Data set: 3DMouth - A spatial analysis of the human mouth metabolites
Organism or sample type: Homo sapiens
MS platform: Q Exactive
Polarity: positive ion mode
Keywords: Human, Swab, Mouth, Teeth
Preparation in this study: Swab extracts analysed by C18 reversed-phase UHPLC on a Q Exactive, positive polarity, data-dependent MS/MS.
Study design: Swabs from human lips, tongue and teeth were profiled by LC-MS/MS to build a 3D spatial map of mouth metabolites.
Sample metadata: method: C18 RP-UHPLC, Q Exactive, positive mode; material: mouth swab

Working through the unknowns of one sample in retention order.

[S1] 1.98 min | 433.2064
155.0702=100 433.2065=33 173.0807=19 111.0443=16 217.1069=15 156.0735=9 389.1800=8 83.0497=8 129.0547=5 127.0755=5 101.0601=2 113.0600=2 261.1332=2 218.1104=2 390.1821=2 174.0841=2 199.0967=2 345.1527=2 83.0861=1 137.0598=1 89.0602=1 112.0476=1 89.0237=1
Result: Tentatively 1,4,7,14,17,20-hexaoxacyclohexacosane-8,13,21,26-tetrone, O=C1CCCCC(=O)OCCOCCOC(=O)CCCCC(=O)OCCOCCO1 (C20H32O10, [M+H]+).
Assigned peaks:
- 83.0497 C5H7O+
- 111.0443 C6H7O2+
- 127.0755 C7H11O2+
- 129.0547 C6H9O3+
- 217.1069 C10H17O5+
- 389.1800 C18H29O9+ loss of C2H4O
- 433.2065 C20H33O10+ precursor
Ranked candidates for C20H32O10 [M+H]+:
- 1,4,7,14,17,20-hexaoxacyclohexacosane-8,13,21,26-tetrone, O=C1CCCCC(=O)OCCOCCOC(=O)CCCCC(=O)OCCOCCO1: 0.67
- other: 0.33

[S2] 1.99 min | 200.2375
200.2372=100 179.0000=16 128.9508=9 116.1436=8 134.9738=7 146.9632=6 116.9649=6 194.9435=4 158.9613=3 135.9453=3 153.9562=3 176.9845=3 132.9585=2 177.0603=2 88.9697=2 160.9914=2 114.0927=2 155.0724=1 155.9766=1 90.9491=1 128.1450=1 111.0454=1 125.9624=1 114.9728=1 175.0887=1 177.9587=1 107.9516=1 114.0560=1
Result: Tentative composition C13H30N+.

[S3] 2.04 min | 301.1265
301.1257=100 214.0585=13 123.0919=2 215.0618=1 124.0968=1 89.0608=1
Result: C13H18N4NaO3+; most likely C13H18N4O3 as [M+Na]+. No structure assigned. This ion alone may not settle the call.
Assigned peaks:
- 123.0919 C7H11N2+
- 214.0585 C9H9N3NaO2+ loss of C4H9NO
- 301.1257 C13H18N4NaO3+ precursor

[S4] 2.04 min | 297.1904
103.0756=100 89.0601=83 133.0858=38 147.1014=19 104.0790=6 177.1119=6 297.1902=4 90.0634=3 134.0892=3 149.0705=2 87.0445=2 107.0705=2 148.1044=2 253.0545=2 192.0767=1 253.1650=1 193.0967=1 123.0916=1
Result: Tentatively hexaethylene glycol monomethyl ether, COCCOCCOCCOCCOCCOCCO or a related isomer (C13H28O7, [M+H]+). Class: Organooxygen compounds.
Assigned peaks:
- 89.0601 C4H9O2+
- 103.0756 C5H11O2+
- 147.1014 C7H15O3+
- 177.1119 C8H17O4+
- 297.1902 C13H29O7+ precursor
Ranked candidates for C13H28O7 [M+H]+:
- hexaethylene glycol monomethyl ether, COCCOCCOCCOCCOCCOCCO: 0.45
- other: 0.55

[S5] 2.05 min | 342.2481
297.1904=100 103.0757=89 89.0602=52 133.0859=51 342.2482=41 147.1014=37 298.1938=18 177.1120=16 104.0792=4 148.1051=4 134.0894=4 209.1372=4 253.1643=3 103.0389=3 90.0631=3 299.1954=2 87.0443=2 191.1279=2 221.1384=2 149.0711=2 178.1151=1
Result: C15H36NO7+; most likely C15H32O7 as [M+NH4]+. No structure assigned. A better scan would help confirm this.
Assigned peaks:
- 89.0602 C4H9O2+
- 103.0757 C5H11O2+
- 147.1014 C7H15O3+
- 177.1120 C8H17O4+
- 297.1904 C13H29O7+ loss of C2H7N
- 342.2482 C15H36NO7+ precursor

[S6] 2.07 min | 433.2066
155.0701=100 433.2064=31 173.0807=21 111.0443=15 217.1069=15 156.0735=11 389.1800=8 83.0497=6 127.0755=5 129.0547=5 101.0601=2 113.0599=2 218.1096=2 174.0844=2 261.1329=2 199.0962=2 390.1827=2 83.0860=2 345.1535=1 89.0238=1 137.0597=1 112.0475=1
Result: Tentatively 1,4,7,14,17,20-hexaoxacyclohexacosane-8,13,21,26-tetrone, O=C1CCCCC(=O)OCCOCCOC(=O)CCCCC(=O)OCCOCCO1 (C20H32O10, [M+H]+).
Assigned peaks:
- 83.0497 C5H7O+
- 111.0443 C6H7O2+
- 127.0755 C7H11O2+
- 129.0547 C6H9O3+
- 217.1069 C10H17O5+
- 389.1800 C18H29O9+ loss of C2H4O
- 433.2064 C20H33O10+ precursor
Ranked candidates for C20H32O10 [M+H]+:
- 1,4,7,14,17,20-hexaoxacyclohexacosane-8,13,21,26-tetrone, O=C1CCCCC(=O)OCCOCCOC(=O)CCCCC(=O)OCCOCCO1: 0.67
- other: 0.33

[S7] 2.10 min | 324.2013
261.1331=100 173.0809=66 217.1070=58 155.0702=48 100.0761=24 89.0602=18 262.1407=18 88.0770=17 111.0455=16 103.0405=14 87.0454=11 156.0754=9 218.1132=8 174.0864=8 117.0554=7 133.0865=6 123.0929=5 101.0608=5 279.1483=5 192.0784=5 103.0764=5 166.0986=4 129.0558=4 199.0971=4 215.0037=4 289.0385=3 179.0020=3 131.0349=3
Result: Composition C14H30NO7+; not identified further. A better scan would help confirm this.
Assigned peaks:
- 87.0454 C4H7O2+
- 89.0602 C4H9O2+
- 101.0608 C5H9O2+
- 103.0764 C5H11O2+
- 111.0455 C6H7O2+
- 117.0554 C5H9O3+
- 261.1331 C12H21O6+ loss of C2H9NO

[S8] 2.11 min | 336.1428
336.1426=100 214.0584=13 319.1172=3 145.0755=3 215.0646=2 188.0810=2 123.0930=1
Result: C16H19N5NaO2+; most likely C16H19N5O2 as [M+Na]+. No structure assigned.
Assigned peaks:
- 123.0930 C7H11N2+
- 145.0755 C9H9N2+
- 214.0584 C9H9N3NaO2+
- 319.1172 C16H16N4NaO2+ loss of NH3
- 336.1426 C16H19N5NaO2+ precursor

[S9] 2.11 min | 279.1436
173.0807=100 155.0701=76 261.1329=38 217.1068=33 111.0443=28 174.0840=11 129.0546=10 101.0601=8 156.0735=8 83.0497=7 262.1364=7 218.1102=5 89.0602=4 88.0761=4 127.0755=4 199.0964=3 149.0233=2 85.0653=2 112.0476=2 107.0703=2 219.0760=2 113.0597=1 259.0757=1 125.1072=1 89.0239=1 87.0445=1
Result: Tentatively O=C(CCCCC(=O)OCCOCCO)OCCO or a related isomer (C12H22O7, [M+H]+). Class: Fatty Acyls.
Assigned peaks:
- 83.0497 C5H7O+
- 89.0602 C4H9O2+
- 101.0601 C5H9O2+
- 111.0443 C6H7O2+
- 129.0546 C6H9O3+
- 217.1068 C10H17O5+ loss of C2H6O2
- 261.1329 C12H21O6+ loss of H2O
Ranked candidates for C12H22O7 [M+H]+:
- O=C(CCCCC(=O)OCCOCCO)OCCO: 0.27
- 6-[2-[2-(2-hydroxyethoxy)ethoxy]ethoxy]-6-oxohexanoic acid, O=C(O)CCCCC(=O)OCCOCCOCCO: 0.03
- other: 0.70

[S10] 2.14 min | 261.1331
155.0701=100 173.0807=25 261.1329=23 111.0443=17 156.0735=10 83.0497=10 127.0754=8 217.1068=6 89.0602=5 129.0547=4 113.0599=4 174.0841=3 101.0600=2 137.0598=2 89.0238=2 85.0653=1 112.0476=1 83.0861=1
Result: Likely magnesium adduct ion: MgC12H19N3O2+.

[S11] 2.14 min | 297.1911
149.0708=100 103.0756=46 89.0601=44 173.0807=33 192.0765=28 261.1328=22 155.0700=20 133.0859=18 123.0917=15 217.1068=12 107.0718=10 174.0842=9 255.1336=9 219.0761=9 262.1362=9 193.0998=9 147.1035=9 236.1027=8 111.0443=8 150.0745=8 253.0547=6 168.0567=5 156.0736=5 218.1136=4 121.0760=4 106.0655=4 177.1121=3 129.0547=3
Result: Composition C13H29O7+; not identified further. A better scan would help confirm this. Much of the strong signal is not assigned to this ion.

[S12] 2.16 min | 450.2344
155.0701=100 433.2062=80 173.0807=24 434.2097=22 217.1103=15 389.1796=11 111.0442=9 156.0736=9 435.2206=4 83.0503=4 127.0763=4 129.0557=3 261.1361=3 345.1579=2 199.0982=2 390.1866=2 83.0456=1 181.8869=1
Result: [M+NH4]+ of C20H32O10, probably 1,4,7,14,17,20-hexaoxacyclohexacosane-8,13,21,26-tetrone, O=C1CCCCC(=O)OCCOCCOC(=O)CCCCC(=O)OCCOCCO1. Class: Carboxylic acids and derivatives.
Assigned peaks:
- 111.0442 C6H7O2+
- 217.1103 C13H15NO2+•
- 389.1796 C18H29O9+ loss of C2H7NO
- 433.2062 C20H33O10+ loss of NH3
Ranked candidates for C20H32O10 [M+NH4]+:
- 1,4,7,14,17,20-hexaoxacyclohexacosane-8,13,21,26-tetrone, O=C1CCCCC(=O)OCCOCCOC(=O)CCCCC(=O)OCCOCCO1: 0.74
- other: 0.26

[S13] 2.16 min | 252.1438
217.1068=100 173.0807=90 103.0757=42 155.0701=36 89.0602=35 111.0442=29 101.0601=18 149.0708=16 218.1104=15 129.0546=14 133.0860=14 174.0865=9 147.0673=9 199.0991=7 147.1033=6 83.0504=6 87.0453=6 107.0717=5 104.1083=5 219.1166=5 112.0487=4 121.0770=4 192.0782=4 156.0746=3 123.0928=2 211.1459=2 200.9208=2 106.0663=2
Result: Tentatively 6-[2-(2-hydroxyethoxy)ethoxy]-6-oxohexanoic acid, O=C(O)CCCCC(=O)OCCOCCO or a related isomer (C10H18O6, [M+NH4]+).
Assigned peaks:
- 83.0504 C5H7O+
- 87.0453 C4H7O2+
- 89.0602 C4H9O2+
- 101.0601 C5H9O2+
- 103.0757 C5H11O2+
- 111.0442 C6H7O2+
- 129.0546 C6H9O3+
- 217.1068 C10H17O5+ loss of H2O + NH3
Ranked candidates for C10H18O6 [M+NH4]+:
- 6-[2-(2-hydroxyethoxy)ethoxy]-6-oxohexanoic acid, O=C(O)CCCCC(=O)OCCOCCO: 0.41
- bis(2-hydroxyethyl) hexanedioate, O=C(CCCCC(=O)OCCO)OCCO: 0.22
- bis(2-hydroxyethyl) 3-methylpentanedioate, CC(CC(=O)OCCO)CC(=O)OCCO: 0.04
- other: 0.33

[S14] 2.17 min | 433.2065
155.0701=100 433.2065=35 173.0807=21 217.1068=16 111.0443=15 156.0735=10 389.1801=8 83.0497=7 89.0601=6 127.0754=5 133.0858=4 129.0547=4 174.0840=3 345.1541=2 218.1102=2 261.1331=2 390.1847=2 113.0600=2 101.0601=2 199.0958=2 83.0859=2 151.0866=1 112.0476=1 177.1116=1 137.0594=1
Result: Tentatively 1,4,7,14,17,20-hexaoxacyclohexacosane-8,13,21,26-tetrone, O=C1CCCCC(=O)OCCOCCOC(=O)CCCCC(=O)OCCOCCO1 (C20H32O10, [M+H]+). Class: Carboxylic acids and derivatives.
Assigned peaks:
- 83.0497 C5H7O+
- 89.0601 C4H9O2+
- 111.0443 C6H7O2+
- 127.0754 C7H11O2+
- 217.1068 C10H17O5+
- 389.1801 C18H29O9+ loss of C2H4O
- 433.2065 C20H33O10+ precursor
Ranked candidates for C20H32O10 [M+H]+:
- 1,4,7,14,17,20-hexaoxacyclohexacosane-8,13,21,26-tetrone, O=C1CCCCC(=O)OCCOCCOC(=O)CCCCC(=O)OCCOCCO1: 0.67
- other: 0.33

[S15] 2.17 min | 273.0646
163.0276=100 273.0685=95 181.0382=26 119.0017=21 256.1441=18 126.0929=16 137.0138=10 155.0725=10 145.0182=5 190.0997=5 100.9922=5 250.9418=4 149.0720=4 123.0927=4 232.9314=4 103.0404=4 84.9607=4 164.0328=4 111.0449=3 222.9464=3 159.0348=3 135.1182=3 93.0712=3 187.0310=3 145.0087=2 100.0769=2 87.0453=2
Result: Formula candidates: C9H13N4O4S+ (65% of fragment height). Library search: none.

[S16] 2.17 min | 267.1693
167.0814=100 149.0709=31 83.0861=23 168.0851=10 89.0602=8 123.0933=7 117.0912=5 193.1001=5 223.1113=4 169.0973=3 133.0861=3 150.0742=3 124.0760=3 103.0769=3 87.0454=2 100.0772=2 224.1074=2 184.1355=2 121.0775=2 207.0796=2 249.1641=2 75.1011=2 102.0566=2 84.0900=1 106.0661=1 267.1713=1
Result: Tentative composition C14H23N2O3+.
Assigned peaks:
- 83.0861 C6H11+
- 117.0912 C6H13O2+
- 149.0709 C8H9N2O+
- 167.0814 C8H11N2O2+
- 267.1713 C14H23N2O3+ precursor

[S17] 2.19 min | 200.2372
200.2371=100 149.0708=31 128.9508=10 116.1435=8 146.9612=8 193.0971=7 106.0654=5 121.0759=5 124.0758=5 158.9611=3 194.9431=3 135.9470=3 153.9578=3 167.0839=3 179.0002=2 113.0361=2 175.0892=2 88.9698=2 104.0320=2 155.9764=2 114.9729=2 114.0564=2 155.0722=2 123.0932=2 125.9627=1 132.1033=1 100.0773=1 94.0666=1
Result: Tentative composition C13H30N+. A better scan would help confirm this.

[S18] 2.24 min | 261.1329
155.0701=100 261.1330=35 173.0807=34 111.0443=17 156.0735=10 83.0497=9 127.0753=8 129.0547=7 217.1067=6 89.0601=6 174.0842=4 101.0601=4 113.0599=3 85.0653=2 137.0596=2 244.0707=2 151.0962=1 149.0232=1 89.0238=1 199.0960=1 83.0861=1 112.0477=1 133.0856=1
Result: Likely magnesium adduct ion: MgC12H19N3O2+.

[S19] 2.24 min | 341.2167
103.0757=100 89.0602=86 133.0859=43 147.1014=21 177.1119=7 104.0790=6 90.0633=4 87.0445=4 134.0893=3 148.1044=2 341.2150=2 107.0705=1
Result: Tentatively COCCOCCOCCOCCOCCOCCOCCO or a related isomer (C15H32O8, [M+H]+). Class: Organooxygen compounds.
Assigned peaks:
- 89.0602 C4H9O2+
- 103.0757 C5H11O2+
- 147.1014 C7H15O3+
- 177.1119 C8H17O4+
- 341.2150 C15H33O8+ precursor
Ranked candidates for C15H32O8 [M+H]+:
- COCCOCCOCCOCCOCCOCCOCCO: 0.41
- other: 0.59
